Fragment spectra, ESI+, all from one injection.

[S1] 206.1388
Strong (> 25 %)	74.0597 [C3H8NO+], 75.0437 [C3H7O2+], 174.1123 [C8H16NO3+], 188.1068, 206.1385 [C9H20NO4+ precursor]
Weak (≤ 25 %)	59.0490 [C3H7O+], 69.0332 [C4H5O+], 84.0441 [C4H6NO+], 96.0441 [C5H6NO+], 98.0597 [C5H8NO+], 100.0754 [C5H10NO+], 112.0754 [C6H10NO+], 114.0547, 118.0860 [C5H12NO2+], 128.0704 [C6H10NO2+], 133.0884 [C9H11N+•], 156.0653, 160.1119
Annotation: Tentative composition C9H20NO4+. It comes off at 66 s.

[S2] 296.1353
Strong (> 25 %)	296.1346 [C12H18N5O4+ precursor]
Weak (≤ 25 %)	69.0332 [C4H5O+], 70.0647 [C4H8N+], 71.0488 [C4H7O+], 85.0280 [C4H5O2+], 88.0389 [C3H6NO2+], 111.0438 [C6H7O2+], 126.0546 [C6H8NO2+], 127.0386 [C6H7O3+], 194.1030 [C8H12N5O+], 222.0983 [C9H12N5O2+], 236.0908, 236.1134 [C10H14N5O2+], 236.1266 [C11H16N4O2+•], 248.1136 [C11H14N5O2+], 278.1013 [C12H14N4O4+•], 278.1385, 278.1739
Annotation: Tentative composition C12H18N5O4+. This spectrum alone may not be enough to confirm it. It comes off at 67 s.
Ranked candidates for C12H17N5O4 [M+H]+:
N6,N6-Dimethyladenosine, CN(C)c1ncnc2c1ncn2C1OC(CO)C(O)C1O, p=0.27
other, p=0.73

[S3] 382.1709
Strong (> 25 %)	126.0548 [C6H8NO2+], 138.0548 [C7H8NO2+], 144.0654 [C6H10NO3+], 168.0654 [C8H10NO3+], 186.0760 [C8H12NO4+], 204.0866 [C8H14NO5+]
Weak (≤ 25 %)	84.0442 [C4H6NO+], 88.0755 [C4H10NO+], 98.0598 [C5H8NO+], 111.0439 [C6H7O2+], 116.0704 [C5H10NO2+], 156.0767, 160.0967 [C7H14NO3+], 170.0811 [C8H12NO3+], 174.1123 [C8H16NO3+], 188.1279 [C9H18NO3+], 190.1072 [C8H16NO4+], 364.1586 [C15H26NO9+]
Annotation: [M+H]+ of C15H27NO10; a weak lead is alpha-Fucp-(1->3)-GlcpNAcOMe, COC1OC(CO)C(O)C(OC2OC(C)C(O)C(O)C2O)C1NC(C)=O or something close to it. It comes off at 69 s.

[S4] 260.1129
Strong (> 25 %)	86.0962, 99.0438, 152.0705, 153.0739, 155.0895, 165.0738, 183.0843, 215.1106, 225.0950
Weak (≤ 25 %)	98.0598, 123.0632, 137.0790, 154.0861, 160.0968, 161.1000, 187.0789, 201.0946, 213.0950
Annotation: Tentative composition C11H18NO6+. This scan alone may not settle the call. Some main peaks are unassigned, so the spectrum may be mixed. It comes off at 70 s.

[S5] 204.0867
Strong (> 25 %)	84.0441 [C4H6NO+], 126.0547 [C6H8NO2+], 138.0547 [C7H8NO2+], 144.0653 [C6H10NO3+], 148.0615
Weak (≤ 25 %)	60.0442 [C2H6NO+], 69.0332 [C4H5O+], 76.0391 [C2H6NO2+], 82.0648 [C5H8N+], 83.0489 [C5H7O+], 96.0441 [C5H6NO+], 97.0281 [C5H5O2+], 98.0598 [C5H8NO+], 111.0438 [C6H7O2+], 114.0547 [C5H8NO2+], 168.0653 [C8H10NO3+], 186.0759 [C8H12NO4+], 204.0865 [C8H14NO5+ precursor]
Annotation: [M+H-H2O]+ of C8H15NO6; a weak lead is N-acetylglucosamine, CC(=O)NC1C(O)OC(CO)C(O)C1O or something close to it. It comes off at 70 s.
Ranked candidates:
N-acetylglucosamine, CC(=O)NC1C(O)OC(CO)C(O)C1O as [M+H-H2O]+, p=0.27
N-Acetyl-D-Mannosamine, CC(=O)NC(C=O)C(O)C(O)C(O)CO as [M+H-H2O]+, p=0.12
CC(=O)NC1C2OCC(O2)C(O)C1O as [M+H]+, p=0.10
CC(=O)NC1C(O)C(O)OC(CO)C1O as [M+H-H2O]+, p=0.04
other, p=0.47

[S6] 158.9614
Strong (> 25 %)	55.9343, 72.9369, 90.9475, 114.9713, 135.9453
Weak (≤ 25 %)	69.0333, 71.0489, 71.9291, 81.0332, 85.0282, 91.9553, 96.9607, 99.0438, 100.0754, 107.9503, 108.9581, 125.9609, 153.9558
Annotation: Reads as inorganic or metal-containing ion. It comes off at 73 s.

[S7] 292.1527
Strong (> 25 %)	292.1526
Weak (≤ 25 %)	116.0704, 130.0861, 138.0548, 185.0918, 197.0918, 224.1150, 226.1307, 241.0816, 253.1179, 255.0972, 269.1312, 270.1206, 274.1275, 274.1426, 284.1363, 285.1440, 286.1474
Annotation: Losses from the precursor: H2O to 274.1426. Fragments with one fitting formula: 138.0548 C7H8NO2+, 130.0861 C6H12NO2+, 116.0704 C5H10NO2+. It comes off at 75 s.

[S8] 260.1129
Strong (> 25 %)	98.0599 [C5H8NO+], 99.0439 [C5H7O2+], 112.0392 [C5H6NO2+], 138.0185 [C6H4NO3+], 156.0654 [C7H10NO3+], 169.0607, 173.0919, 211.0712, 219.0974
Weak (≤ 25 %)	72.0806 [C4H10N+], 84.0443 [C4H6NO+], 113.0232 [C5H5O3+], 114.0548 [C5H8NO2+], 116.0705 [C5H10NO2+], 126.0549 [C6H8NO2+], 153.0738, 180.0288 [C8H6NO4+], 215.1105
Annotation: Ion C11H18NO6+, likely [M+H]+ of C11H17NO6; structure open. It comes off at 76 s.

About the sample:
MS platform: Orbitrap Fusion Lumos
Preparation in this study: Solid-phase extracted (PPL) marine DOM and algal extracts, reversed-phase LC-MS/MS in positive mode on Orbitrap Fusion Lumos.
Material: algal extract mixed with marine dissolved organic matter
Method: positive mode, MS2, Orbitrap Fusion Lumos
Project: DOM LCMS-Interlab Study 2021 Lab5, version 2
